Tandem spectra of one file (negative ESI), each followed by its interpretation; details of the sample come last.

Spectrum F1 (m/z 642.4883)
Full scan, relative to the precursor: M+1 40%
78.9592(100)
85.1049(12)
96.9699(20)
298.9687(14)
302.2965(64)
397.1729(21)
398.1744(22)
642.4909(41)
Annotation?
Ion formula probably C36H69NO6P-. A better scan would help confirm this. RT = 16.6 min Collision energy 40.

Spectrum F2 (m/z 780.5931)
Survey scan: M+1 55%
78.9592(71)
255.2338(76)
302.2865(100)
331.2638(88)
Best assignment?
Tentatively the lipid PE O-40:4 (C45H84NO7P, [M-H]-). (p = 0.53). RT = 16.7 min Collision energy 40.
Fragment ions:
  302.2865: C21H36N-
  255.2338: C16H31O2-
  78.9592: O3P-

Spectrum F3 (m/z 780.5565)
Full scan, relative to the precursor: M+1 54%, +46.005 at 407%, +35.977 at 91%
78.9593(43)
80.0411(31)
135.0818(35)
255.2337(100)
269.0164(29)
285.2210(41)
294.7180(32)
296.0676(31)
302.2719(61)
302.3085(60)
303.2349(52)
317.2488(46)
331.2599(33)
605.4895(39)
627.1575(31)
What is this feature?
Probably PC 36:4, C44H80NO8P, as [M-H]-. RT = 16.7 min Collision energy 40.

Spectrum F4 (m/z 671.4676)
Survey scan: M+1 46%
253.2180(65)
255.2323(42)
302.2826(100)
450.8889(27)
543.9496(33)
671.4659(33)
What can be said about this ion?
Ion formula probably C37H68O8P-. (p = 0.65). RT = 16.7 min Collision energy 40.
Fragment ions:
  671.4659: C37H68O8P- (precursor)
  253.2180: C16H29O2-

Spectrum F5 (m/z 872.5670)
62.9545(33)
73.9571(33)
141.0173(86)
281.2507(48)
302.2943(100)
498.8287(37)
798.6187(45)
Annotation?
Ion formula probably C46H83NO12P-. Some main peaks are unassigned, so the spectrum may be mixed. The spectrum may be mixed. RT = 16.7 min Collision energy 40.

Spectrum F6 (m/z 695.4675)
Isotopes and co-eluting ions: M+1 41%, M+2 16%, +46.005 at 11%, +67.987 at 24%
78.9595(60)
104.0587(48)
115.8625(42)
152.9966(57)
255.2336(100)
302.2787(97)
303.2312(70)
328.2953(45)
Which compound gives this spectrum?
Probably PA 36:4, C39H69O8P, as [M-H]-. RT = 16.8 min Collision energy 40.

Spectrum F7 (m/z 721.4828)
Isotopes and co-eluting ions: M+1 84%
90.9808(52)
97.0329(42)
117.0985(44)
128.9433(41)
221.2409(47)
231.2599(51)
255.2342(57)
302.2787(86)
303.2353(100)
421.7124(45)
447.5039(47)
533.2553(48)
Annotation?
Ion formula probably C41H70O8P-. Some main peaks are unassigned, so the spectrum may be mixed. RT = 16.8 min Collision energy 40.

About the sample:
Acquired on: Thermo Q Exactive HF hybrid Orbitrap
Study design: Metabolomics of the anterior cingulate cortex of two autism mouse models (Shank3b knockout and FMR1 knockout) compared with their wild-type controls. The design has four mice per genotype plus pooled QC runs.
Run type: pooled QC
Sample: material: Brain cortex; chromatography: Reversed phase; Thermo Hypersil GOLD aQ (100 x 2.1mm,1.9um)
Project: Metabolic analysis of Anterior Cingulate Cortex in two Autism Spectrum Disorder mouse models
